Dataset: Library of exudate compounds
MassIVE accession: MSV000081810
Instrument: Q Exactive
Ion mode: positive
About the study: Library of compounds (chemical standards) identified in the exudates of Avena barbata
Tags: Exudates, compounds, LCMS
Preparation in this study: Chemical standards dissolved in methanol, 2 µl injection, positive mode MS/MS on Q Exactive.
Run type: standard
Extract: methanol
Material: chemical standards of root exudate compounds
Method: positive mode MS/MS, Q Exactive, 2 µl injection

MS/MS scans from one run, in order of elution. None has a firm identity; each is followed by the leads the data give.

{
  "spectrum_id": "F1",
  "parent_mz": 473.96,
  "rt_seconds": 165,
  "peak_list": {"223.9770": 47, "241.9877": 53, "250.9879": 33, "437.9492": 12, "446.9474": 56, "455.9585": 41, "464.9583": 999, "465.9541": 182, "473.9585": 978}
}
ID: Likely inorganic or metal-containing ion. Confidence 0.80.

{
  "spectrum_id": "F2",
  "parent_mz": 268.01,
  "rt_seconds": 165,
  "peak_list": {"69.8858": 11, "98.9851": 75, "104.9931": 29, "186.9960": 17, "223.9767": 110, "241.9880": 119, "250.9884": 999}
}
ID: Likely inorganic or metal-containing ion. Confidence 0.80.

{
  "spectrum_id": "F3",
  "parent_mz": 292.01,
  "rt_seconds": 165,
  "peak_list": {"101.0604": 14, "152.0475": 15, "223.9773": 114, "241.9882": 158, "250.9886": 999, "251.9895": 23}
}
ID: Likely inorganic or metal-containing ion. Confidence 0.80.

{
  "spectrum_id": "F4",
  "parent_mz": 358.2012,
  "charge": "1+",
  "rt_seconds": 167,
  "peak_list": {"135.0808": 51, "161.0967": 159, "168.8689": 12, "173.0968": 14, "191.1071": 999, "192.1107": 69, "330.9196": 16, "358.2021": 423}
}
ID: Low-mass fragments fit 135.0808 C9H11O+. No formula scored well. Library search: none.

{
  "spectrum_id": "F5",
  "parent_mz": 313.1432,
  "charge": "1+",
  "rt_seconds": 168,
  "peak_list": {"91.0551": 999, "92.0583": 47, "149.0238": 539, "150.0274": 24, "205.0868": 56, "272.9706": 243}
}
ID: Low-mass fragments fit 91.0551 C7H7+. No formula scored well. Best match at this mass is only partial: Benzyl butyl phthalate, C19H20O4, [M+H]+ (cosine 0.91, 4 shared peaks).

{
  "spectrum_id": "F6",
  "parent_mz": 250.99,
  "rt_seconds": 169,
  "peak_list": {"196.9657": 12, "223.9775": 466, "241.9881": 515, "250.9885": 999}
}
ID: Likely inorganic or metal-containing ion. Confidence 0.80.

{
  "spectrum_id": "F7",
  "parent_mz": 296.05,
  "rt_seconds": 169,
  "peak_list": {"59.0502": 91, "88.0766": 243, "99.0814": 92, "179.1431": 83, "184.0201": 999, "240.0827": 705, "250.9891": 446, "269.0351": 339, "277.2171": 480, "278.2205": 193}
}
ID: Low-mass fragments fit 88.0766 C4H10NO+. No formula scored well. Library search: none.

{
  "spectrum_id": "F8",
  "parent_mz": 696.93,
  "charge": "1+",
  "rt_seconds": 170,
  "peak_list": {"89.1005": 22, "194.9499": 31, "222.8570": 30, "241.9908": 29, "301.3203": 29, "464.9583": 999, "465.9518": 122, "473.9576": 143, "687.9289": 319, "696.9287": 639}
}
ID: Likely inorganic or metal-containing ion. Confidence 0.80.
